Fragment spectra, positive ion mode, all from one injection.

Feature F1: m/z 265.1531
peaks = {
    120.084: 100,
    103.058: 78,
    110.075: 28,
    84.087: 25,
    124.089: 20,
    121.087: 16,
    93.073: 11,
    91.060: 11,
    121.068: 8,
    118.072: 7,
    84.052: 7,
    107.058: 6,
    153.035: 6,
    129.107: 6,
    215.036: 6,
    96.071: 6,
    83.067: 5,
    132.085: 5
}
Ion C14H21N2O3+, likely [M+H]+ of C14H20N2O3; structure open. Much of the strong signal is not assigned to this ion. Retention time: 2.7 min.

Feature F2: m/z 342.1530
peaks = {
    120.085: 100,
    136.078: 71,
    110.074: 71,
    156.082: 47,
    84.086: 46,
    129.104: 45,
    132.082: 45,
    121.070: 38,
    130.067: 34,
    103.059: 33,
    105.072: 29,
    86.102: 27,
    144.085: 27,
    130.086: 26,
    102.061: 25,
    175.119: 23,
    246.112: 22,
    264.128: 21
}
Small ions: 156.082 C11H10N+, 132.082 C9H10N+. Retention time: 2.7 min.

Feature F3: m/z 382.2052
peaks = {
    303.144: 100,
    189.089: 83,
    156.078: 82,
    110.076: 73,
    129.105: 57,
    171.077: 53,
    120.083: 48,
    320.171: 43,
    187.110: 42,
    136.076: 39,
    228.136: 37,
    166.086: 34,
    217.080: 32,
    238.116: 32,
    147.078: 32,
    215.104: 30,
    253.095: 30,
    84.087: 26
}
Small ions: 136.076 C8H10NO+. Retention time: 2.7 min.

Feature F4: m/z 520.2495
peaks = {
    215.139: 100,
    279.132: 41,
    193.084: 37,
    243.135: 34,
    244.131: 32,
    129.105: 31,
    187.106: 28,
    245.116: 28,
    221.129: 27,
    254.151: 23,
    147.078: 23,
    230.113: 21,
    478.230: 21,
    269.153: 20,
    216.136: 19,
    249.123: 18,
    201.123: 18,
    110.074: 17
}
Unknown. Retention time: 2.8 min.

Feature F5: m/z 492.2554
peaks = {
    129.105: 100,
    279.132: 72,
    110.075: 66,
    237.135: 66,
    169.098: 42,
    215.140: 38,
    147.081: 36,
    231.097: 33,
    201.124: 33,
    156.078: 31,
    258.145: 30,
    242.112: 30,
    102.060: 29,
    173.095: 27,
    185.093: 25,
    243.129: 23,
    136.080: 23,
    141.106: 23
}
No confident match or formula. Retention time: 2.8 min.

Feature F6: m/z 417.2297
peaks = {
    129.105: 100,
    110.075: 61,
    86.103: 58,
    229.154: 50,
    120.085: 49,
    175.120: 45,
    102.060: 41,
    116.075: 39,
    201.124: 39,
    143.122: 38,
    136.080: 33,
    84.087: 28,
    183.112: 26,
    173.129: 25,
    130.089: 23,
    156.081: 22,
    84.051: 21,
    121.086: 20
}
Small ions: 156.081 C11H10N+. Retention time: 2.8 min.

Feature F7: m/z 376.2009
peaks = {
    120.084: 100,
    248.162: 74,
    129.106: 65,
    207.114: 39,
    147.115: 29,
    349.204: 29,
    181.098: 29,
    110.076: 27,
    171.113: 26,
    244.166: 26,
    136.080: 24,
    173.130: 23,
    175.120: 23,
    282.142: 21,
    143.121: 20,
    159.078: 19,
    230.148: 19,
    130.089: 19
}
No annotation. Retention time: 2.8 min.

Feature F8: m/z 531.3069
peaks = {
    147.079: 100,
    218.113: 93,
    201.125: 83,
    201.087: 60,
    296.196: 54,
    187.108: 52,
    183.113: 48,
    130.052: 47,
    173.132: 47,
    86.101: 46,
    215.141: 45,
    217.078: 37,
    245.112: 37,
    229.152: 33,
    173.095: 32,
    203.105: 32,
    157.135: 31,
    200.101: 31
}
Small ions: 157.135 C8H17N2O+. Retention time: 2.8 min.

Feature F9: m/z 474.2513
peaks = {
    120.085: 100,
    110.075: 95,
    215.139: (85, "C10H19N2O3+"),
    129.105: 77,
    187.107: 62,
    86.102: 51,
    197.131: 42,
    229.155: (41, "C11H21N2O3+"),
    199.106: (40, "C7H13N5O2+•"),
    143.118: (36, "C7H15N2O+"),
    173.096: (33, "C12H13O+"),
    84.086: 33,
    225.102: (30, "C14H13N2O+"),
    84.049: 29,
    195.082: (28, "C14H11O+"),
    243.133: 27,
    201.124: (26, "C9H17N2O3+"),
    101.077: 26
}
Best ion formula, uncertain: C20H36N5O8+. The call may need more than this one scan. Retention time: 2.8 min.

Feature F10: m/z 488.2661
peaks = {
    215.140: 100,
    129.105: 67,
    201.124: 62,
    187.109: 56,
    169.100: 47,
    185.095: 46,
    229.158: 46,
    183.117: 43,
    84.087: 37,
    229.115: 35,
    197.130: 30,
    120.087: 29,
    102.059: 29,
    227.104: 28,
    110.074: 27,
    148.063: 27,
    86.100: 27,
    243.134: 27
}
Unassigned. Retention time: 2.8 min.

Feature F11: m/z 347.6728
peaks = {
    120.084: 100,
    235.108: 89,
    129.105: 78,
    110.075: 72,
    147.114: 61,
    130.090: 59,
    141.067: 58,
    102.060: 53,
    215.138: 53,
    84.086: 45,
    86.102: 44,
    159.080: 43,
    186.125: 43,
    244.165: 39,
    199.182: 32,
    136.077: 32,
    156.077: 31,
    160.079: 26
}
Not annotated. Retention time: 2.8 min.

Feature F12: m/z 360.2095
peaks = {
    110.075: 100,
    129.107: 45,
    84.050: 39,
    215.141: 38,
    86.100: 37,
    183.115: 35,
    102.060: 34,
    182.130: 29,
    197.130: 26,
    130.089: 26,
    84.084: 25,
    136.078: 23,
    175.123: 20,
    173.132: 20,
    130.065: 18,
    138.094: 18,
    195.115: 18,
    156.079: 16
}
Best ion formula, uncertain: C16H30N3O6+. A better scan would help confirm this. Much of the strong signal is not assigned to this ion. Retention time: 2.8 min.

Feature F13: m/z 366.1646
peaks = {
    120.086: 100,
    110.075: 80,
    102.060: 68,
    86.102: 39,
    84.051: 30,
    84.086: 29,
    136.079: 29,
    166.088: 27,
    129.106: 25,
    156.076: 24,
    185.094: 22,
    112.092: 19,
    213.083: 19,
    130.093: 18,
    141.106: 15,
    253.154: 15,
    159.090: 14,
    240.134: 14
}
Best ion formula, uncertain: C17H24N3O6+. A better scan would help confirm this. Much of the strong signal is not assigned to this ion. Retention time: 2.8 min.

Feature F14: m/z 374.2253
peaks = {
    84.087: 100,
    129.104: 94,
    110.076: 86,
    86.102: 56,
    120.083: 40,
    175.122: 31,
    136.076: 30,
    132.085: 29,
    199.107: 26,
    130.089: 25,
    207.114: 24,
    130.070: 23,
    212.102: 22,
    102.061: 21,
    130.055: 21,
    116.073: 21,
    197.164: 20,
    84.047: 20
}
Best ion formula, uncertain: C17H32N3O6+. Another ion of the same compound would help confirm this. Much of the strong signal is not assigned to this ion. Retention time: 2.8 min.

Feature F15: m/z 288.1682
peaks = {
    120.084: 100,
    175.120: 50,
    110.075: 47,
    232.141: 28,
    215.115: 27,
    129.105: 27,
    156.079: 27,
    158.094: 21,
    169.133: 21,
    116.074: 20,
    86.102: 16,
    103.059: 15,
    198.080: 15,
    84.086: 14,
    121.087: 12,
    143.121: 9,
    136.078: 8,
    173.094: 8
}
Not annotated. Retention time: 2.9 min.

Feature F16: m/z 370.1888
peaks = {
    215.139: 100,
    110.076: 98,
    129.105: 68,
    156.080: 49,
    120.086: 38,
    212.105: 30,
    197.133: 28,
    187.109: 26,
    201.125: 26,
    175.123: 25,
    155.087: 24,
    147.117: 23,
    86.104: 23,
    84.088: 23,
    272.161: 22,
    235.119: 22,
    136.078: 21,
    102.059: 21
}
Small ions: 155.087 C12H11+, 147.117 C11H15+. Retention time: 2.9 min.

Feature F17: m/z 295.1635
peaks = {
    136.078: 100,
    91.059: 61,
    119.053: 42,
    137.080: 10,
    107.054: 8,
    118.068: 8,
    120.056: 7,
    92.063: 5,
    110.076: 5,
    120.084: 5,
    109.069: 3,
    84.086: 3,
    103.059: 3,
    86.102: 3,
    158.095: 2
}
The ion is C15H23N2O4+. A better scan would help confirm this. Much of the strong signal is not assigned to this ion. Retention time: 2.9 min.

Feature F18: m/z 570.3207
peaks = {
    215.140: (100, "C10H19N2O3+"),
    257.124: 26,
    229.128: (21, "C7H15N7O2+•"),
    328.197: 19,
    183.113: (14, "C9H15N2O2+"),
    186.088: (14, "C7H12N3O3+"),
    129.106: 12,
    216.145: 11,
    285.156: 10,
    155.083: 10,
    157.100: 9,
    356.195: (8, "C15H26N5O5+"),
    311.172: 7,
    201.124: (7, "C9H17N2O3+"),
    255.149: (7, "C16H19N2O+"),
    169.134: (6, "C9H17N2O+"),
    240.136: 6,
    254.149: 6
}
Ion C25H44N7O8+, likely [M+H]+ of C25H43N7O8; structure open. Retention time: 2.9 min.

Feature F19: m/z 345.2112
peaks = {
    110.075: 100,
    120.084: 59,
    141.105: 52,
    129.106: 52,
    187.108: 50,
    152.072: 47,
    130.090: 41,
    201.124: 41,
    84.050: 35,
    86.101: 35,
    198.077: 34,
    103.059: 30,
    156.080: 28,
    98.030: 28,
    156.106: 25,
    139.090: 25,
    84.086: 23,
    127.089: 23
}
The ion is C15H29N4O5+. A better scan would help confirm this. Much of the strong signal is not assigned to this ion. Retention time: 2.9 min.

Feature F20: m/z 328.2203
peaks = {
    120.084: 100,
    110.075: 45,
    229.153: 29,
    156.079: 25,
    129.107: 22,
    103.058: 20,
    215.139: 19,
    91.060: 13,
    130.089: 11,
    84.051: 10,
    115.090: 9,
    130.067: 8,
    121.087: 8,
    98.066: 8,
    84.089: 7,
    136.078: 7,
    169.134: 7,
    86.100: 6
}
Best ion formula, uncertain: C16H30N3O4+. A better scan would help confirm this. Much of the strong signal is not assigned to this ion. Retention time: 3.0 min.

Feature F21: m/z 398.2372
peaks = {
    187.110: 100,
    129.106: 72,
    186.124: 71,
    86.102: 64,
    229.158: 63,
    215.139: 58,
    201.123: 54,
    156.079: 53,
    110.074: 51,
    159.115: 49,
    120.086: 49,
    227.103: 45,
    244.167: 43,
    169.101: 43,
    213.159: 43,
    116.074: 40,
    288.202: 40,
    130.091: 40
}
Small ions: 169.101 C13H13+. Retention time: 3.0 min.

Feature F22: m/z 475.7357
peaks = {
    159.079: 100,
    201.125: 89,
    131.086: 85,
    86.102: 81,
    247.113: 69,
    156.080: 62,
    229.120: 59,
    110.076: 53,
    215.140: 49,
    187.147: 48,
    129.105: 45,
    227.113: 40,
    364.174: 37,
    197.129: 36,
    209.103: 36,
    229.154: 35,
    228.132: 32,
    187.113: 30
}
Small ions: 131.086 C10H11+. Retention time: 3.0 min.

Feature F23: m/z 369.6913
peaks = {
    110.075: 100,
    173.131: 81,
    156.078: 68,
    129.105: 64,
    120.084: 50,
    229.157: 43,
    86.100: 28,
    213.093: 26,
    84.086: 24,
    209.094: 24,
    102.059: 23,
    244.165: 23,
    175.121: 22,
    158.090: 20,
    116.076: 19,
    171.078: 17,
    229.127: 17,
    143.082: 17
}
Unassigned. Retention time: 3.0 min.

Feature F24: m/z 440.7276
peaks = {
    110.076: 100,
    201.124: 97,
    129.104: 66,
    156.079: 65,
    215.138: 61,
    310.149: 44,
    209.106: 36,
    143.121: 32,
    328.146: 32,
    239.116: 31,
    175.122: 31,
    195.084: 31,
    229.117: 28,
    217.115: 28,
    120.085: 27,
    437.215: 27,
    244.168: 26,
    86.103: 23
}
No confident match or formula. Retention time: 3.0 min.

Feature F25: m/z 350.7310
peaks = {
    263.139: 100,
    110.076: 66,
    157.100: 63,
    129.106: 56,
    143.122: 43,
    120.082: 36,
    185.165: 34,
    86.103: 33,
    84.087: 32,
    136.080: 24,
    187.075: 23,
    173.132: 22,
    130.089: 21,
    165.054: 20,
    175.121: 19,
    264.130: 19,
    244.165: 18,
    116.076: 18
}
Small ions: 120.082 C8H10N+. Retention time: 3.0 min.

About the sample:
Organism: Mus musculus
Instrument: maXis 4G
Study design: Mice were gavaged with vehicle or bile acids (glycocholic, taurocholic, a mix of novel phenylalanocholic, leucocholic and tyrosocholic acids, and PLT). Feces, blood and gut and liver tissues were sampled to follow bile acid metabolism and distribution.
Material: duodenum
Treatment: PLT bile acid gavage
Extract: methanol-water (7:3)
Study: Bile acids gavage experiment
Tags: bile acids, mice
